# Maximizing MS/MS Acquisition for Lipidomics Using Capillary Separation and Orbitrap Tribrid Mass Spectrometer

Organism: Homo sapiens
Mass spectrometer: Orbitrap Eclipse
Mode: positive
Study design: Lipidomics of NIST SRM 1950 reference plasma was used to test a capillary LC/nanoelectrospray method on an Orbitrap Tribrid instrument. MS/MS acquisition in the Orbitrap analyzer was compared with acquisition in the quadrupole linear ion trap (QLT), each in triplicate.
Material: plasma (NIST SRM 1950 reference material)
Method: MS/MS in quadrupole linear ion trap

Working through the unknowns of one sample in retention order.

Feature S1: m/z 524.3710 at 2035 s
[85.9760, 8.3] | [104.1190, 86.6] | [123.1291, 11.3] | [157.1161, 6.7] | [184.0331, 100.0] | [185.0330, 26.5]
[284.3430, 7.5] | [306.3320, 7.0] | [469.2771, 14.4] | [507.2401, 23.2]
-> Composition C26H55NO7P+; not identified further. A better scan would help confirm this. Some main peaks are unassigned, so the spectrum may be mixed.

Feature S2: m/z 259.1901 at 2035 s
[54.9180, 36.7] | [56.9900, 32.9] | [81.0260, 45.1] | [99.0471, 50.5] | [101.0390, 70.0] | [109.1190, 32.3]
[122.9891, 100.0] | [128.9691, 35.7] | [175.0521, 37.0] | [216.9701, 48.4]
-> Formula: undetermined. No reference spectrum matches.

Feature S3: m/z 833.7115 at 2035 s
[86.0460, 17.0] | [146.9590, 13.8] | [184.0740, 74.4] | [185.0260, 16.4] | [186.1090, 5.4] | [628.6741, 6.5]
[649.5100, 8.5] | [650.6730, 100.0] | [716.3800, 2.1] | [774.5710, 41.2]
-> Tentatively the lipid PC O-39:1 (C47H94NO7P, [M+NH4]+).

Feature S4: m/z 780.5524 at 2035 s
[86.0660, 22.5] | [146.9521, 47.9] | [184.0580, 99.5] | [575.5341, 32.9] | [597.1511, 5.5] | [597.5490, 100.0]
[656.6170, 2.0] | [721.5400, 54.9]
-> Ion formula probably C44H79NO8P+. A better scan would help confirm this.

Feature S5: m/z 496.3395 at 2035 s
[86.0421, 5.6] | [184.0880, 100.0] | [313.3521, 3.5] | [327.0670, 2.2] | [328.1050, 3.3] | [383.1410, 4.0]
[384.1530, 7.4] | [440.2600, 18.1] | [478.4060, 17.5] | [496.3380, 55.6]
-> Composition C24H51NO7P+; not identified further. A better scan would help confirm this.

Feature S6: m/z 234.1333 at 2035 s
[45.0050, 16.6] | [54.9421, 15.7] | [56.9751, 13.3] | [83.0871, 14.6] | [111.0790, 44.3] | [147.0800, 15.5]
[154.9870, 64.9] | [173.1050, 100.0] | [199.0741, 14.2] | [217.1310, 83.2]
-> Ion formula probably C10H20NO5+.

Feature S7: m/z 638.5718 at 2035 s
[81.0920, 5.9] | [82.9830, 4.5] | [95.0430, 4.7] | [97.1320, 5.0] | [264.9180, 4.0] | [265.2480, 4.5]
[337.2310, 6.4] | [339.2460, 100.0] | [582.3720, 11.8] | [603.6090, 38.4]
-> Ion formula probably C39H76NO5+. Some main peaks are unassigned, so the spectrum may be mixed.

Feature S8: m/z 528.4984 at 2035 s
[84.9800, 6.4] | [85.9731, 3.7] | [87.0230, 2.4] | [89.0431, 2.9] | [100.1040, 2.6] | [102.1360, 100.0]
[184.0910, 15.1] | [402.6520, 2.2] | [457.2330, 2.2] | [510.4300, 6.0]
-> Ion formula probably C32H66NO4+. Some main peaks are unassigned, so the spectrum may be mixed.

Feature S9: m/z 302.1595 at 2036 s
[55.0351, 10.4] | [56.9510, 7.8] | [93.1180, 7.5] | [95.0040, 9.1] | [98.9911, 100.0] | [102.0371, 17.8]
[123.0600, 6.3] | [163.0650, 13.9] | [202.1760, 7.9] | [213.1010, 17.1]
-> Composition C14H24NO6+; not identified further. A better scan would help confirm this. Some main peaks are unassigned, so the spectrum may be mixed.

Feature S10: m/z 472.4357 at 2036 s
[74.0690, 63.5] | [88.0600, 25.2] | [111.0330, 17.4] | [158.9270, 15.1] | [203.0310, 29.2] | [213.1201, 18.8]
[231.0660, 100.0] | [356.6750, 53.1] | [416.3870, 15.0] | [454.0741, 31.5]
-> Ion formula probably C28H58NO4+.

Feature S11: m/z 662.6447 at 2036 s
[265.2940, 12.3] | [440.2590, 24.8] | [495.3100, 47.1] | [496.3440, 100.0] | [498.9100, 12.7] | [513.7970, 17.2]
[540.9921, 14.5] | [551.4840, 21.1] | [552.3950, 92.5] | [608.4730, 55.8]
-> Composition C43H84NO3+; not identified further. A better scan would help confirm this. Some main peaks are unassigned, so the spectrum may be mixed.

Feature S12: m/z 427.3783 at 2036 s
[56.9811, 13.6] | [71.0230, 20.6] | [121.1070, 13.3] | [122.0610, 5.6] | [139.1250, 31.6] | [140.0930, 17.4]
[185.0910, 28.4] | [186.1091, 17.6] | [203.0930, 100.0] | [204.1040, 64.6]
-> Composition C26H51O4+; not identified further. A better scan would help confirm this. Some main peaks are unassigned, so the spectrum may be mixed.

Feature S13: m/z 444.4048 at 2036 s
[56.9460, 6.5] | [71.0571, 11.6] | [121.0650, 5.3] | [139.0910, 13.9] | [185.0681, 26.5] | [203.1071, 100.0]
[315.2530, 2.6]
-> Composition C26H54NO4+; not identified further. A better scan would help confirm this.

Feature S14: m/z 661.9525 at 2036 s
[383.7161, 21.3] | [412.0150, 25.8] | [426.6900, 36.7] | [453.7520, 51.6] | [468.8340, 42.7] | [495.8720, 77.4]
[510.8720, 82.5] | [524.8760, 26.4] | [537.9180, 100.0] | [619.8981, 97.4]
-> Likely inorganic or metal-containing ion.

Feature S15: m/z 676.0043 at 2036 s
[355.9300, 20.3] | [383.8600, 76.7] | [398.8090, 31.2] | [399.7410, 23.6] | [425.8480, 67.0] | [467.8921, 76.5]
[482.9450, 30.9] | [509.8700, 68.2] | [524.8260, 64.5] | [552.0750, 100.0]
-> Likely inorganic or metal-containing ion.

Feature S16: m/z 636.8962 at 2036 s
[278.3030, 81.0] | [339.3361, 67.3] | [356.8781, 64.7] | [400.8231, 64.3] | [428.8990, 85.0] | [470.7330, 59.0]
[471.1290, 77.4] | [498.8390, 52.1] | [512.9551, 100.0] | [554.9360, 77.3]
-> Likely inorganic or metal-containing ion.

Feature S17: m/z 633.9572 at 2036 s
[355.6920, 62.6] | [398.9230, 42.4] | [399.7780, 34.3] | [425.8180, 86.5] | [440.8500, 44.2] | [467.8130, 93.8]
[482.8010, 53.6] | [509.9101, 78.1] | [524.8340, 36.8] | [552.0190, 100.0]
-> Likely inorganic or metal-containing ion.

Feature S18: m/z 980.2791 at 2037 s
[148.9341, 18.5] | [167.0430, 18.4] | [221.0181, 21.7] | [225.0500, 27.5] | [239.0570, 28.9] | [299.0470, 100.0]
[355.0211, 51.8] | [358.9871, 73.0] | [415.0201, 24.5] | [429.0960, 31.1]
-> Likely siloxane background ion. A better scan would help confirm this.

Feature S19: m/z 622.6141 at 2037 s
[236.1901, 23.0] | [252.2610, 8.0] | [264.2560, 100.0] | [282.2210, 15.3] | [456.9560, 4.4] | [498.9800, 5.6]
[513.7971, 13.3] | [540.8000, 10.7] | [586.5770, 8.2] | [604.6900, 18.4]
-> Ion formula probably C40H80NO3+. A better scan would help confirm this. Some main peaks are unassigned, so the spectrum may be mixed.

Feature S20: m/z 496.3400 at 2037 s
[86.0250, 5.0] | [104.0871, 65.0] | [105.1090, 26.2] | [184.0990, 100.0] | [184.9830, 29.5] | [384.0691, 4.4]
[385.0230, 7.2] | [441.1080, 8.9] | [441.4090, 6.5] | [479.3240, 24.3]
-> Composition C24H51NO7P+; not identified further. A better scan would help confirm this. Some main peaks are unassigned, so the spectrum may be mixed.

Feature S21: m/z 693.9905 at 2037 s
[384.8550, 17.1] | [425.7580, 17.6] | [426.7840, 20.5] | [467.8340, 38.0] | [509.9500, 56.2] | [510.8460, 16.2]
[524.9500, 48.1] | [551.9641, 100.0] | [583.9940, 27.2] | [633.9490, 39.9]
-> Likely inorganic or metal-containing ion.

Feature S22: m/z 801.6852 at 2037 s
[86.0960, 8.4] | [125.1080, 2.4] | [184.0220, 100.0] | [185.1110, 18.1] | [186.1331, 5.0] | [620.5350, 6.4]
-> Ion formula probably C46H94N2O6P+. Some main peaks are unassigned, so the spectrum may be mixed.

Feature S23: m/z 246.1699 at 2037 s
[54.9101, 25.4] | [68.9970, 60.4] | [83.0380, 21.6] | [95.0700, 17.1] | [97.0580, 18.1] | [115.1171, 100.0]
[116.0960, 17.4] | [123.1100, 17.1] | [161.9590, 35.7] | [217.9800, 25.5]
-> Ion formula probably C12H24NO4+. Some main peaks are unassigned, so the spectrum may be mixed.

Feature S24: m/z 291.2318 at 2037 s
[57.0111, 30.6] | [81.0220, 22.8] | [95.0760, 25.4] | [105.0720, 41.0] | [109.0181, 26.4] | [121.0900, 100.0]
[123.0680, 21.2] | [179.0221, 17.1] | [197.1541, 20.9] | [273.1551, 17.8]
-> Ion formula probably C19H31O2+. Some main peaks are unassigned, so the spectrum may be mixed.

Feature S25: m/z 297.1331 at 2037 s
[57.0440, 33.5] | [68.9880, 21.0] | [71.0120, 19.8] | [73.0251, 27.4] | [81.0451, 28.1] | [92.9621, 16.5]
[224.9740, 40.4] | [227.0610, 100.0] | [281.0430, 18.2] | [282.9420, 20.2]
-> Formula: undetermined. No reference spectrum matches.

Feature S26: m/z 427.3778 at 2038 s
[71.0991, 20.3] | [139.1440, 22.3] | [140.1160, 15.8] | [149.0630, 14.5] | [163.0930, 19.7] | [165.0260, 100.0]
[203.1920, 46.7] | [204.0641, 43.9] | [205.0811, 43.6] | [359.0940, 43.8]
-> Composition C26H51O4+; not identified further. A better scan would help confirm this. Some main peaks are unassigned, so the spectrum may be mixed.

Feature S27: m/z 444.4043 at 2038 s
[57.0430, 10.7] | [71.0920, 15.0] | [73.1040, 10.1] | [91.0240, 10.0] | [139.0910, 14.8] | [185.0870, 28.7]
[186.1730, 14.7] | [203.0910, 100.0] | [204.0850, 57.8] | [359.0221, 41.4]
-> Composition C26H54NO4+; not identified further. A better scan would help confirm this. Some main peaks are unassigned, so the spectrum may be mixed.

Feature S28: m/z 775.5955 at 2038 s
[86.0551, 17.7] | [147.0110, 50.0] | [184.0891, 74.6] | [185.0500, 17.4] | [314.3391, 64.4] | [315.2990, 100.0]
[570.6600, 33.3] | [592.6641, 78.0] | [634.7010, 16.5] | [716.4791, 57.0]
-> Tentatively the lipid PC 34:2 (C42H80NO8P, [M+NH4]+).

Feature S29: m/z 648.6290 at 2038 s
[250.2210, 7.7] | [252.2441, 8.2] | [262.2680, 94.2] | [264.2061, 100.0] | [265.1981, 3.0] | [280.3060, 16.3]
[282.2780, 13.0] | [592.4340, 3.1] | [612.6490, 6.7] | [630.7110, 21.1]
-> Composition C42H82NO3+; not identified further. A better scan would help confirm this.

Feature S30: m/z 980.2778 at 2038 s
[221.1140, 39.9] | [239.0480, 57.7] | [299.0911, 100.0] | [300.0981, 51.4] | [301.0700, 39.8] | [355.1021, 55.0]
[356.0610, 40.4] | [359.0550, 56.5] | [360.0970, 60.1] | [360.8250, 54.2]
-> Likely siloxane background ion. A better scan would help confirm this.
